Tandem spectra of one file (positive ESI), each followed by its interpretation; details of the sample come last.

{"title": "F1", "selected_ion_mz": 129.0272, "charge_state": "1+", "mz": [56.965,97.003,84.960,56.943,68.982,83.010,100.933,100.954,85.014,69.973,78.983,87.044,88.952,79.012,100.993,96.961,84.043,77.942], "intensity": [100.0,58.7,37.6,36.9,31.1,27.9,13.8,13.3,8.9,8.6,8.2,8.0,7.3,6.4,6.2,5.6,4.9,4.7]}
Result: Likely inorganic or metal-containing ion. A better scan would help confirm this. Observed at 1.9 min.

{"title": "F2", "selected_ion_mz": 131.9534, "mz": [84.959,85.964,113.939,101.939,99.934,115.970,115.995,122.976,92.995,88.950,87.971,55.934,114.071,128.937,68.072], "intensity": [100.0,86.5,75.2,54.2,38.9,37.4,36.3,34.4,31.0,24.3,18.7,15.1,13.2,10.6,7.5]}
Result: Likely inorganic or metal-containing ion. A better scan would help confirm this. Observed at 3.0 min.

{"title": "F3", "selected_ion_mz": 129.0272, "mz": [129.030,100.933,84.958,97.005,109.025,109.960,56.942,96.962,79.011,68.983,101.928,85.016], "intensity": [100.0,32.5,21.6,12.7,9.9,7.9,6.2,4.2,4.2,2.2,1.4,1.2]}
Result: Likely inorganic or metal-containing ion. Observed at 3.8 min.

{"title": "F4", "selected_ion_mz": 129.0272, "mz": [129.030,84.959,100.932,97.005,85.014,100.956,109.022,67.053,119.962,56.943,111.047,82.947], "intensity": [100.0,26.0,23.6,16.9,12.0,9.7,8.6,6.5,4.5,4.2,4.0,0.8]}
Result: Likely inorganic or metal-containing ion. A better scan would help confirm this. Observed at 4.1 min.

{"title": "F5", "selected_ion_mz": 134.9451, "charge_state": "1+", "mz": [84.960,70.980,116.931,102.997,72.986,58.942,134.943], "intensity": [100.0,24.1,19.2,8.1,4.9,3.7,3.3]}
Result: Likely inorganic or metal-containing ion. Observed at 5.5 min.

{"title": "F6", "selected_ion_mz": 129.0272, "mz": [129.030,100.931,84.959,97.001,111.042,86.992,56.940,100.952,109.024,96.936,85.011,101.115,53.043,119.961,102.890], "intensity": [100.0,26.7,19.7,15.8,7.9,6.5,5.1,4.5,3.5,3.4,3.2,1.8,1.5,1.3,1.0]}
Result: Likely inorganic or metal-containing ion. Observed at 5.7 min.

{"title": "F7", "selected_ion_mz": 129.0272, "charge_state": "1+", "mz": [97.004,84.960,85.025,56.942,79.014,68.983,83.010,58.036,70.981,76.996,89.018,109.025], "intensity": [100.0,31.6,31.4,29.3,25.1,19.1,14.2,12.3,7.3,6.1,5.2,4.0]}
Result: Likely inorganic or metal-containing ion. A better scan would help confirm this. Observed at 7.0 min.

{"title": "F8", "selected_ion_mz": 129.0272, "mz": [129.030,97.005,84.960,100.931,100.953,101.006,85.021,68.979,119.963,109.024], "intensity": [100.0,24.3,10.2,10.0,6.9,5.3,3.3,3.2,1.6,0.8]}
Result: Likely inorganic or metal-containing ion. Observed at 7.4 min.

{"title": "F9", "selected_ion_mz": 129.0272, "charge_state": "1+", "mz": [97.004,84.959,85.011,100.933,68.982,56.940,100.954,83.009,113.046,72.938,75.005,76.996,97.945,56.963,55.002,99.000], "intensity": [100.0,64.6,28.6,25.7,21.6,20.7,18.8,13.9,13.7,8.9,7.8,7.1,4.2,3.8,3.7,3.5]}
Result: Likely inorganic or metal-containing ion. A better scan would help confirm this. Observed at 7.6 min.

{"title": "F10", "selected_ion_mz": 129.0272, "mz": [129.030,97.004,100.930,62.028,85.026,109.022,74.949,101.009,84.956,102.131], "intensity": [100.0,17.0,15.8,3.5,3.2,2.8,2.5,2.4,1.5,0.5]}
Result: Likely inorganic or metal-containing ion. A better scan would help confirm this. Observed at 8.1 min.

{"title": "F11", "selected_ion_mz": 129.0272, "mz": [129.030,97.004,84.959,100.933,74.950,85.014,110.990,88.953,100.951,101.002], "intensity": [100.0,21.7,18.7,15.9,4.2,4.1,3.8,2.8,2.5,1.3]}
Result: Likely inorganic or metal-containing ion. Observed at 9.3 min.

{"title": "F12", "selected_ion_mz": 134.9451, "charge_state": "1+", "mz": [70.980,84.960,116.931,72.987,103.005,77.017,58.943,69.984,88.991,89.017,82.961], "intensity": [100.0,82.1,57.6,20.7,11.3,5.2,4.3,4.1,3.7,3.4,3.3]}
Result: Likely inorganic or metal-containing ion. Observed at 9.6 min.

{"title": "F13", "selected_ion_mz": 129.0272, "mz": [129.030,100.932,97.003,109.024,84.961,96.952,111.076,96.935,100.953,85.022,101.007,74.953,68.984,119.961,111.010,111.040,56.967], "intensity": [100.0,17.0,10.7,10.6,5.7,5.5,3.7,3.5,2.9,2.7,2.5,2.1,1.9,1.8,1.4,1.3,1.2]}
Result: Likely inorganic or metal-containing ion. Observed at 10.2 min.

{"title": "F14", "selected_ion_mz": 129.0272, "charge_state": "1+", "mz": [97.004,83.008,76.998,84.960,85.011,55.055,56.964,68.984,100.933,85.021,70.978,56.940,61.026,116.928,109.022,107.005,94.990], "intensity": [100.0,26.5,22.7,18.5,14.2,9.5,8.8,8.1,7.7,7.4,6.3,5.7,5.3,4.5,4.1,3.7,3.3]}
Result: Likely inorganic or metal-containing ion. A better scan would help confirm this. Observed at 11.4 min.

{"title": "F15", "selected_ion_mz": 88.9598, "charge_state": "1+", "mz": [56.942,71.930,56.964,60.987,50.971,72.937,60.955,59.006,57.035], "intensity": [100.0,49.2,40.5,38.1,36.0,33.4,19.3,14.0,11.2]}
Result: Likely inorganic or metal-containing ion. Observed at 11.6 min.

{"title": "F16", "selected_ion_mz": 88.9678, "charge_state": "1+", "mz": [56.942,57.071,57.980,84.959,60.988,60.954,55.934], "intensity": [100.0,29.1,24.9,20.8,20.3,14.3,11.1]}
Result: Likely inorganic or metal-containing ion. Observed at 13.4 min.

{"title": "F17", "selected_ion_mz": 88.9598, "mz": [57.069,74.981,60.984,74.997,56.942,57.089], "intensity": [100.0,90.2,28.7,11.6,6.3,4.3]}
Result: Likely inorganic or metal-containing ion. A better scan would help confirm this. Observed at 13.5 min.

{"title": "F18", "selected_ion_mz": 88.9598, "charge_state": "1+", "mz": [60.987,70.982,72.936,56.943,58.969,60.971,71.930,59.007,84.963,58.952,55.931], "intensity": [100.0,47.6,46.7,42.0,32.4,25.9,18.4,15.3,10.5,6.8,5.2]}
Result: Likely inorganic or metal-containing ion. Observed at 19.2 min.

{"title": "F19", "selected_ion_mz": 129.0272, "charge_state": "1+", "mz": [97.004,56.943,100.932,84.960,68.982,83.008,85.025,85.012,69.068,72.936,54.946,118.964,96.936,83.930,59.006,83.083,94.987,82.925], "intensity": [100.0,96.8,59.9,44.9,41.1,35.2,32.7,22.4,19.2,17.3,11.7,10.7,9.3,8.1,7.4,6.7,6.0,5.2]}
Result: Likely inorganic or metal-containing ion. A better scan would help confirm this. Observed at 19.5 min.

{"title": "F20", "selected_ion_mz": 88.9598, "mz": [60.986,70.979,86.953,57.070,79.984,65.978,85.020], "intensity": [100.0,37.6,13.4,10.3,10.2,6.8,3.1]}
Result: Likely inorganic or metal-containing ion. Observed at 19.5 min.

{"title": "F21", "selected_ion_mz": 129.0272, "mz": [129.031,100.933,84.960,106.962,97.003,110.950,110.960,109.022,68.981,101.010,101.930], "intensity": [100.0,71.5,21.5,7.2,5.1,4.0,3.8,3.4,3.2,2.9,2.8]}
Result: Likely inorganic or metal-containing ion. Observed at 20.2 min.

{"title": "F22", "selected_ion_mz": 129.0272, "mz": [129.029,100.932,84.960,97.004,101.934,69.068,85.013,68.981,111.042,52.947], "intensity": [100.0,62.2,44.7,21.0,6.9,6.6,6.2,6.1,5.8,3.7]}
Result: Likely inorganic or metal-containing ion. Observed at 20.4 min.

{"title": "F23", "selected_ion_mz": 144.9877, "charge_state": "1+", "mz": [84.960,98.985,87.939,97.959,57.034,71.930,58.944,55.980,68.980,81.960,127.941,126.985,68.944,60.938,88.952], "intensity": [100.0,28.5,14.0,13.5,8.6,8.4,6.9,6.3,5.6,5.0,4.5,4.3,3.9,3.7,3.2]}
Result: Likely inorganic or metal-containing ion. Observed at 21.7 min.

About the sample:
Mass spectrometer: 6545 Q-TOF LC/MS
Study design: Bronchoalveolar lavage fluid from mice with or without induced acute respiratory distress syndrome (ARDS) was profiled by untargeted metabolomics. ARDS mice were treated with engineered extracellular vesicles carrying IL10 or IL4, compared with LPS-only and sham groups and healthy controls.
Run type: blank
Data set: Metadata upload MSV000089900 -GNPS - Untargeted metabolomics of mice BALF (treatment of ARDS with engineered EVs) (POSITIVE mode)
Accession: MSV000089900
